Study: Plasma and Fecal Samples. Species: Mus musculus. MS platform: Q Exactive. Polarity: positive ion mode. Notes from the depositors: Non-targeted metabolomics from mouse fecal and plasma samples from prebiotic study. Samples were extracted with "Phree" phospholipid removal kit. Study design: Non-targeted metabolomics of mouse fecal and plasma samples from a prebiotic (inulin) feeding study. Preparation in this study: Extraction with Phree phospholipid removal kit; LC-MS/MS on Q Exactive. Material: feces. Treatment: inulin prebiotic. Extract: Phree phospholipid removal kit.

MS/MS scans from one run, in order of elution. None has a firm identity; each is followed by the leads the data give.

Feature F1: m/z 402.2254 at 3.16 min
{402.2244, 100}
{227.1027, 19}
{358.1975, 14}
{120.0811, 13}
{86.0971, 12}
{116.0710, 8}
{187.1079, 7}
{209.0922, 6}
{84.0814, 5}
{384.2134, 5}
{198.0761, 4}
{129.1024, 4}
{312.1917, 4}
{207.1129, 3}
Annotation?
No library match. Candidate ion formulas, none certain: C18H32N3O7+, score 0.23. By mass alone: 120.0811 C8H10N+, 116.0710 C5H10NO2+, 86.0971 C5H12N+, 84.0814 C5H10N+. Possible markers: 120.0811 (phenylalanine immonium), 86.0971 (leucine or isoleucine immonium), 84.0814 (lysine or pipecolate immonium).

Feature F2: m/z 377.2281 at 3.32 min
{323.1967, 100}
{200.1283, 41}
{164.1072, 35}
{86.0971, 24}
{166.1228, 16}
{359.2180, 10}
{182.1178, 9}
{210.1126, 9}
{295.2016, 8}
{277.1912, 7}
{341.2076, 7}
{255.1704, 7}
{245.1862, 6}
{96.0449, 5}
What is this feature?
Likely formula C17H32N2O7 ([M+H]+, ion C17H33N2O7+). Confidence 0.87.
Fragment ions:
m/z 359.2180 C17H31N2O6+ loss of H2O
m/z 341.2076 C17H29N2O5+ loss of 2 H2O
m/z 323.1967 C17H27N2O4+ loss of 3 H2O
m/z 295.2016 C16H27N2O3+ loss of CH6O4
m/z 277.1912 C16H25N2O2+
m/z 255.1704 C13H23N2O3+
m/z 245.1862 C12H25N2O3+
m/z 200.1283 C10H18NO3+
m/z 182.1178 C10H16NO2+
m/z 166.1228 C10H16NO+
m/z 164.1072 C10H14NO+
m/z 96.0449 C5H6NO+
m/z 86.0971 C5H12N+

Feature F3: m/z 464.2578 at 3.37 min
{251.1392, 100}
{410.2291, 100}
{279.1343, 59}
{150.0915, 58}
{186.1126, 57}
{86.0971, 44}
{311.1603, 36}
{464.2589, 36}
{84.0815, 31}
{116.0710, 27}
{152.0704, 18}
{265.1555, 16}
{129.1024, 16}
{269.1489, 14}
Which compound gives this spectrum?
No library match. Formula: undetermined. By mass alone: 116.0710 C5H10NO2+, 86.0971 C5H12N+, 84.0815 C5H10N+. Possible markers: 86.0971 (leucine or isoleucine immonium), 84.0815 (lysine or pipecolate immonium).

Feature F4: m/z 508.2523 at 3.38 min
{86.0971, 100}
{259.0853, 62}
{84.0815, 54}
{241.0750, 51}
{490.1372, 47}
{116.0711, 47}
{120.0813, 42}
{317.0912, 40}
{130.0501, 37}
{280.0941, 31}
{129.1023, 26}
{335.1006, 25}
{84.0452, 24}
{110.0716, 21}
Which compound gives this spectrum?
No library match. Formula: undetermined. By mass alone: 130.0501 C5H8NO3+, 120.0813 C8H10N+, 116.0711 C5H10NO2+, 86.0971 C5H12N+, 84.0815 C5H10N+, 84.0452 C4H6NO+. Possible markers: 120.0813 (phenylalanine immonium), 86.0971 (leucine or isoleucine immonium), 84.0815 (lysine or pipecolate immonium).

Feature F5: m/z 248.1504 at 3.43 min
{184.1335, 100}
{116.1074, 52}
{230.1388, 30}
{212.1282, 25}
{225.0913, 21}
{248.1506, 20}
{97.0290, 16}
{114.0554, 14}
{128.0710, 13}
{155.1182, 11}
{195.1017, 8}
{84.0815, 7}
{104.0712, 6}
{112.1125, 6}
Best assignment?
Best ion formula, uncertain: C11H22NO5+. Confidence 0.55.
Fragment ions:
m/z 248.1506 C11H22NO5+ precursor
m/z 230.1388 C11H20NO4+ loss of H2O
m/z 212.1282 C11H18NO3+ loss of 2 H2O
m/z 195.1017 C11H15O3+ loss of 2 H2O + NH3
m/z 184.1335 C10H18NO2+ loss of CH2O2 + H2O
m/z 128.0710 C6H10NO2+
m/z 116.1074 C6H14NO+
m/z 114.0554 C5H8NO2+
m/z 112.1125 C7H14N+
m/z 104.0712 C4H10NO2+
m/z 97.0290 C5H5O2+
m/z 84.0815 C5H10N+

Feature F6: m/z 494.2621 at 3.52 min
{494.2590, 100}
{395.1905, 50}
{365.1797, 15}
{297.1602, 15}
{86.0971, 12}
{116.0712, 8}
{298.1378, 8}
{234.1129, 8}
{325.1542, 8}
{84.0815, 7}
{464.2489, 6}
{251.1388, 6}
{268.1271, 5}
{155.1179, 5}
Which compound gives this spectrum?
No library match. Formula: undetermined. By mass alone: 116.0712 C5H10NO2+, 86.0971 C5H12N+, 84.0815 C5H10N+. Possible markers: 86.0971 (leucine or isoleucine immonium).

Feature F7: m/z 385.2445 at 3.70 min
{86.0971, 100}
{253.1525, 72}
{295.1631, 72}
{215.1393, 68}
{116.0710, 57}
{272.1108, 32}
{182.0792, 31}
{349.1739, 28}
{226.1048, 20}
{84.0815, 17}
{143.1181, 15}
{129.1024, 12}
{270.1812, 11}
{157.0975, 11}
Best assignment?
Best ion formula, uncertain: C18H33N4O5+. Confidence 0.71.
Fragment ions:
m/z 272.1108 C10H16N4O5+•
m/z 270.1812 C13H24N3O3+
m/z 253.1525 C8H21N4O5+
m/z 215.1393 C10H19N2O3+
m/z 182.0792 C7H10N4O2+•
m/z 157.0975 C7H13N2O2+
m/z 143.1181 C7H15N2O+
m/z 129.1024 C6H13N2O+
m/z 116.0710 C5H10NO2+
m/z 86.0971 C5H12N+
m/z 84.0815 C5H10N+

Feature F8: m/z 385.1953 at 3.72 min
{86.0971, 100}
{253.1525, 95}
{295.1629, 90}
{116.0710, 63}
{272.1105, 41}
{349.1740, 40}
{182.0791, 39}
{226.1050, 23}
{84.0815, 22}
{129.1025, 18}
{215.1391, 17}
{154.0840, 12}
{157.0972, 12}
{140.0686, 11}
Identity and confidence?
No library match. Formula: undetermined. Losses from the precursor: 2 H2O to 349.1740, C5H8O4 to 253.1525. By mass alone: 129.1025 C6H13N2O+, 116.0710 C5H10NO2+, 86.0971 C5H12N+, 84.0815 C5H10N+. Possible markers: 86.0971 (leucine or isoleucine immonium), 84.0815 (lysine or pipecolate immonium).

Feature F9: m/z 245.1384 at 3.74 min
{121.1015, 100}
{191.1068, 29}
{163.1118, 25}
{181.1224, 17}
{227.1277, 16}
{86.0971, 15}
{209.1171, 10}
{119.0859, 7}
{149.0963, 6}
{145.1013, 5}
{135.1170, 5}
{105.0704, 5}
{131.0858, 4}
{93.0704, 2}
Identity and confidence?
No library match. Formula: undetermined. Losses from the precursor: H2O to 227.1277, 3 H2O to 191.1068, CH2O2 + H2O to 181.1224. By mass alone: 135.1170 C10H15+, 121.1015 C9H13+, 86.0971 C5H12N+.

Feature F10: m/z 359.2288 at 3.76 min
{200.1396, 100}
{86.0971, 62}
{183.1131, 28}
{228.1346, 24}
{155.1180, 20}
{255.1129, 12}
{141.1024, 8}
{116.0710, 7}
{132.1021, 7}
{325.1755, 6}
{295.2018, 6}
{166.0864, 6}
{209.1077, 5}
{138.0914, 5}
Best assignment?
Tentatively Asn-Leu-Ile, CCC(C)C(NC(=O)C(CC(C)C)NC(=O)C(N)CC(N)=O)C(=O)O or a related isomer (C16H30N4O5, [M+H]+). Likely class: Polypeptides. Confidence 0.52.
Fragment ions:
m/z 228.1346 C10H18N3O3+
m/z 200.1396 C9H18N3O2+
m/z 183.1131 C9H15N2O2+
m/z 166.0864 C9H12NO2+
m/z 155.1180 C8H15N2O+
m/z 141.1024 C7H13N2O+
m/z 138.0914 C8H12NO+
m/z 132.1021 C6H14NO2+
m/z 116.0710 C5H10NO2+
m/z 86.0971 C5H12N+

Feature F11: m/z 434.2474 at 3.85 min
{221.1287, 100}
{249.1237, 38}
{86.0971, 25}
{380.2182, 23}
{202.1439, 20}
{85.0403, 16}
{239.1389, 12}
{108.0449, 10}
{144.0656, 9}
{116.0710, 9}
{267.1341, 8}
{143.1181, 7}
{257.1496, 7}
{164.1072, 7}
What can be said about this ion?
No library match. Candidate ion formulas, none certain: C23H36N3O3S+, score 0.24. By mass alone: 144.0656 C6H10NO3+, 116.0710 C5H10NO2+, 108.0449 C6H6NO+, 86.0971 C5H12N+, 85.0403 C3H5N2O+. Possible markers: 86.0971 (leucine or isoleucine immonium).

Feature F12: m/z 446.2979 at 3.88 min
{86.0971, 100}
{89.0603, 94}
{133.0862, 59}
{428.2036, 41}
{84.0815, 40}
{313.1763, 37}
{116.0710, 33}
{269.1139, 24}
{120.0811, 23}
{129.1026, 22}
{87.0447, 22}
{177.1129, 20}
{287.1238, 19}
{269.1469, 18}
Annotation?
Best ion formula, uncertain: C19H44NO10+. A better scan would help confirm this. Confidence 0.70.
Fragment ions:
m/z 177.1129 C8H17O4+
m/z 133.0862 C6H13O3+
m/z 89.0603 C4H9O2+
m/z 87.0447 C4H7O2+

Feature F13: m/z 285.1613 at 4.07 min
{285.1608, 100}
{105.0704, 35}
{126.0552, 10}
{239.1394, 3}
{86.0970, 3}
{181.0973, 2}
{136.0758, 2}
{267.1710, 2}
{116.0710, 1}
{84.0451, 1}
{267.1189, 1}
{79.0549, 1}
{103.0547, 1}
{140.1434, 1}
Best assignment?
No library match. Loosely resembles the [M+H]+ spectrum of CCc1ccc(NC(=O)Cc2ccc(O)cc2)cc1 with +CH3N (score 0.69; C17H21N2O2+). Formula: undetermined. By mass alone: 126.0552 C6H8NO2+, 105.0704 C8H9+, 86.0970 C5H12N+.

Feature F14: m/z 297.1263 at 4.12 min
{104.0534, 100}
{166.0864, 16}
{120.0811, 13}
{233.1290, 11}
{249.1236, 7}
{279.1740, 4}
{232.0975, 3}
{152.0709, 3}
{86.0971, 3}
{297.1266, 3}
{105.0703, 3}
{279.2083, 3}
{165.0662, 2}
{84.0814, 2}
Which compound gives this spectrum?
Likely H-Met-Phe-OH, CSCCC(N)C(=O)NC(Cc1ccccc1)C(=O)O or a close isomer (C14H20N2O3S, [M+H]+). Likely class: Carboxylic acids and derivatives. Confidence 0.80.
Fragment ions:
m/z 297.1266 C14H21N2O3S+ precursor
m/z 249.1236 C13H17N2O3+ loss of CH4S
m/z 233.1290 C13H17N2O2+ loss of CH4OS
m/z 166.0864 C9H12NO2+
m/z 120.0811 C8H10N+
m/z 104.0534 C4H10NS+
Candidates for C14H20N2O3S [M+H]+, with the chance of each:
H-Met-Phe-OH, CSCCC(N)C(=O)NC(Cc1ccccc1)C(=O)O: 43%
other: 57%

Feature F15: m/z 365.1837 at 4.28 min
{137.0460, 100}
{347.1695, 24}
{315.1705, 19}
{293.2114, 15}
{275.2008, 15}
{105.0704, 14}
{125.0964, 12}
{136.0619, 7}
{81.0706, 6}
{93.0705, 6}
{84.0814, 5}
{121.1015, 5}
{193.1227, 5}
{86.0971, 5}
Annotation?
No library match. Formula: undetermined. By mass alone: 137.0460 C5H5N4O+, 125.0964 C8H13O+, 121.1015 C9H13+, 105.0704 C8H9+, 93.0705 C7H9+, 84.0814 C5H10N+, 81.0706 C6H9+.

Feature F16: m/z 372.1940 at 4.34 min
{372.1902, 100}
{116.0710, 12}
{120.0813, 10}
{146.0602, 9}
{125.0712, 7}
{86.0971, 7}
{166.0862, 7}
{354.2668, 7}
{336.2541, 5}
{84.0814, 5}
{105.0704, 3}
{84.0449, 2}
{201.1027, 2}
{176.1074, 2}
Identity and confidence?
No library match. Candidate ion formulas, none certain: C17H30N3O4S+, score 0.18. By mass alone: 125.0712 C6H9N2O+, 120.0813 C8H10N+, 116.0710 C5H10NO2+, 105.0704 C8H9+, 86.0971 C5H12N+, 84.0814 C5H10N+, 84.0449 C4H6NO+. Possible markers: 120.0813 (phenylalanine immonium), 86.0971 (leucine or isoleucine immonium), 84.0814 (lysine or pipecolate immonium).

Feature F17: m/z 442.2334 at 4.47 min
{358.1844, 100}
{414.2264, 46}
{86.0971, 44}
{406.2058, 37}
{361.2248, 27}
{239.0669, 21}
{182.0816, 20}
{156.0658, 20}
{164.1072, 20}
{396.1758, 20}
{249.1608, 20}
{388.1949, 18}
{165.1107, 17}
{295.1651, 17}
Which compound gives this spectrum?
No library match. Formula: undetermined. By mass alone: 156.0658 C7H10NO3+, 86.0971 C5H12N+. Possible markers: 86.0971 (leucine or isoleucine immonium).

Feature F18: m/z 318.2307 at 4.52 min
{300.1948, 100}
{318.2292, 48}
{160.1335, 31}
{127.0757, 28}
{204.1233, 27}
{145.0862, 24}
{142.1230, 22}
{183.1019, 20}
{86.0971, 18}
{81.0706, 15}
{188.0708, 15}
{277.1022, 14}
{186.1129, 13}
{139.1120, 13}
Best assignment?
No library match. Formula: undetermined. By mass alone: 142.1230 C8H16NO+, 139.1120 C9H15O+, 86.0971 C5H12N+, 81.0706 C6H9+. Possible markers: 86.0971 (leucine or isoleucine immonium).

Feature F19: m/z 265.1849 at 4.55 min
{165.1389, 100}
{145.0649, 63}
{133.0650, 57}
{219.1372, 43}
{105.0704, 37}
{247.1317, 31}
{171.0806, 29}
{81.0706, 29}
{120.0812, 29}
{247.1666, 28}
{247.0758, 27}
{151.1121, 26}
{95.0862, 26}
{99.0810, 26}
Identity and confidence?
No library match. Formula: undetermined.

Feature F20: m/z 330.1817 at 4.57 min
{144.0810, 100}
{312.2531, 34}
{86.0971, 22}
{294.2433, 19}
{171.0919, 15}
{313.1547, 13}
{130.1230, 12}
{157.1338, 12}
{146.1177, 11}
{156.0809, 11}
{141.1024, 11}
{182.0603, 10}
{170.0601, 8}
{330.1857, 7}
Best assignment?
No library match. Formula: undetermined. Losses from the precursor: NH3 to 313.1547. By mass alone: 171.0919 C11H11N2+, 157.1338 C8H17N2O+, 156.0809 C11H10N+, 144.0810 C10H10N+, 130.1230 C7H16NO+, 86.0971 C5H12N+. Possible markers: 86.0971 (leucine or isoleucine immonium).

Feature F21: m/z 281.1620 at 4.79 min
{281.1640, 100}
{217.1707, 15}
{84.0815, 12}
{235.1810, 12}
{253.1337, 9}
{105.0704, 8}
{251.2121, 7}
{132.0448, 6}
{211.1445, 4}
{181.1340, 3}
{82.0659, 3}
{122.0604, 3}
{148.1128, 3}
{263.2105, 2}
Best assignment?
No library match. Formula: undetermined. By mass alone: 148.1128 C10H14N+, 122.0604 C7H8NO+, 105.0704 C8H9+, 84.0815 C5H10N+, 82.0659 C5H8N+. Possible markers: 84.0815 (lysine or pipecolate immonium).

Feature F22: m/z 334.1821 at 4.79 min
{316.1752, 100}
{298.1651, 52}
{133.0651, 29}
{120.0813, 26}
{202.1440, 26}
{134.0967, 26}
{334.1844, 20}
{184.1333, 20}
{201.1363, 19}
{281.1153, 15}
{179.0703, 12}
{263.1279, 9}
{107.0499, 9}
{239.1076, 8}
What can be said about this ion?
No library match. Formula: undetermined. By mass alone: 134.0967 C9H12N+, 120.0813 C8H10N+, 107.0499 C7H7O+. Possible markers: 120.0813 (phenylalanine immonium).

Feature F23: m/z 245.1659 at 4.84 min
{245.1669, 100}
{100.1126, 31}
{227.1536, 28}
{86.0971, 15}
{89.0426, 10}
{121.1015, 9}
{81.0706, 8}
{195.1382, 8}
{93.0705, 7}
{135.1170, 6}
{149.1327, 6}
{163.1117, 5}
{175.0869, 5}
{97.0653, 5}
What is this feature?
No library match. Candidate ion formulas, none certain: C15H21N2O+, score 0.79. Under C15H21N2O+: assigned ions: 227.1536 C15H19N2+, 175.0869 C10H11N2O+, 163.1117 C11H15O+, 149.1327 C11H17+, 135.1170 C10H15+, 121.1015 C9H13+, 100.1126 C6H14N+, 97.0653 C6H9O+, 93.0705 C7H9+, 86.0971 C5H12N+, 81.0706 C6H9+.

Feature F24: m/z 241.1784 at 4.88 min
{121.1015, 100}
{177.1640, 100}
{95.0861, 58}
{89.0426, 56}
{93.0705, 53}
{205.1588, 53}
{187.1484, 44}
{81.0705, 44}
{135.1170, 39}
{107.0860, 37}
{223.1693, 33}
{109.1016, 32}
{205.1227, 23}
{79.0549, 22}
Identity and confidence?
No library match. Formula: undetermined. Losses from the precursor: H2O to 223.1693. By mass alone: 135.1170 C10H15+, 121.1015 C9H13+, 109.1016 C8H13+, 107.0860 C8H11+.

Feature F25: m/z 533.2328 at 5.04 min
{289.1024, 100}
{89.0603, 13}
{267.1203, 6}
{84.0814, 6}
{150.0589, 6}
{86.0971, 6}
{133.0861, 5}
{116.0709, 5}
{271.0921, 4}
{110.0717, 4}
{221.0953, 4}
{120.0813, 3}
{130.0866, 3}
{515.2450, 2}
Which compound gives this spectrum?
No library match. Formula: undetermined. By mass alone: 133.0861 C6H13O3+, 116.0709 C5H10NO2+, 89.0603 C4H9O2+, 86.0971 C5H12N+, 84.0814 C5H10N+.

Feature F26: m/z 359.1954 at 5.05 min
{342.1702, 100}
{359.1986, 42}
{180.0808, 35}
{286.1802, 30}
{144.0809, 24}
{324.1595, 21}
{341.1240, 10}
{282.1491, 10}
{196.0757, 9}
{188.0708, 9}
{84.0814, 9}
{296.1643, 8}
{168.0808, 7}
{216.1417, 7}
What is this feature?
Likely formula C20H26N2O4 ([M+H]+, ion C20H27N2O4+). Confidence 0.71.
Fragment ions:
m/z 359.1986 C20H27N2O4+ precursor
m/z 342.1702 C20H24NO4+ loss of NH3
m/z 324.1595 C20H22NO3+ loss of H2O + NH3
m/z 296.1643 C19H22NO2+ loss of CH5NO2
m/z 286.1802 C18H24NO2+ loss of C2H3NO2
m/z 282.1491 C18H20NO2+ loss of C2H7NO2
m/z 196.0757 C13H10NO+
m/z 188.0708 C11H10NO2+
m/z 180.0808 C13H10N+
m/z 168.0808 C12H10N+
m/z 144.0809 C10H10N+
m/z 84.0814 C5H10N+

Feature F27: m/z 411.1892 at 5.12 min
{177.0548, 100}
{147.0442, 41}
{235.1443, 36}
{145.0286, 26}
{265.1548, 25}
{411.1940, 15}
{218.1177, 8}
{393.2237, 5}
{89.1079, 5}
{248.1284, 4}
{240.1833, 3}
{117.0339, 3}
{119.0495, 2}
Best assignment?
Likely COc1cc(C=CC(=O)NCCCCNC(=O)C=Cc2ccc(O)cc2)ccc1O (C23H26N2O5, [M+H]+). Likely class: Cinnamic acids and derivatives. Confidence 0.73.
Fragment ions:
m/z 411.1940 C23H27N2O5+ precursor
m/z 265.1548 C14H21N2O3+
m/z 235.1443 C13H19N2O2+ (piece *NCCCCNC(=O)C=Cc1ccc(O)cc1)
m/z 218.1177 C13H16NO2+ (piece *CCCCNC(=O)C=Cc1ccc(O)cc1)
m/z 177.0548 C10H9O3+ feruloyl acylium
m/z 147.0442 C9H7O2+ coumaroyl acylium
m/z 145.0286 C9H5O2+
m/z 89.1079 C4H13N2+
Candidates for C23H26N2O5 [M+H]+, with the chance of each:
COc1cc(C=CC(=O)NCCCCNC(=O)C=Cc2ccc(O)cc2)ccc1O: 73%
Coumaroyl feruloylputrescine, COc1cc(C=CC(=O)N(CCCCN)C(=O)C=Cc2ccc(O)cc2)ccc1O: 4%
other: 23%

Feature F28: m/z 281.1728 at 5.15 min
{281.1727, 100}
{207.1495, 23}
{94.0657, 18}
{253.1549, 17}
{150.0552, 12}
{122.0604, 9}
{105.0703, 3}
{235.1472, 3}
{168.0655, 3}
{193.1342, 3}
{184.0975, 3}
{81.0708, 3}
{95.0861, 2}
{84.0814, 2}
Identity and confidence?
The ion is C14H26NaO4+. This ion alone may not settle the call.

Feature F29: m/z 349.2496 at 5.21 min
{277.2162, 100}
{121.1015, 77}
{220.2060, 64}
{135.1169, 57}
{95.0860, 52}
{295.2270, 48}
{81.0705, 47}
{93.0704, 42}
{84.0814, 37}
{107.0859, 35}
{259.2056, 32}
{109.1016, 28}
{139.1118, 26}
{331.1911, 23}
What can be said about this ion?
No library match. Candidate ion formulas, none certain: C20H33N2O3+, score 0.48. Losses from the precursor: C5H7NO3 to 220.2060. By mass alone: 135.1169 C10H15+, 121.1015 C9H13+, 109.1016 C8H13+, 107.0859 C8H11+, 95.0860 C7H11+, 93.0704 C7H9+, 84.0814 C5H10N+, 81.0705 C6H9+. Possible markers: 84.0814 (lysine or pipecolate immonium).
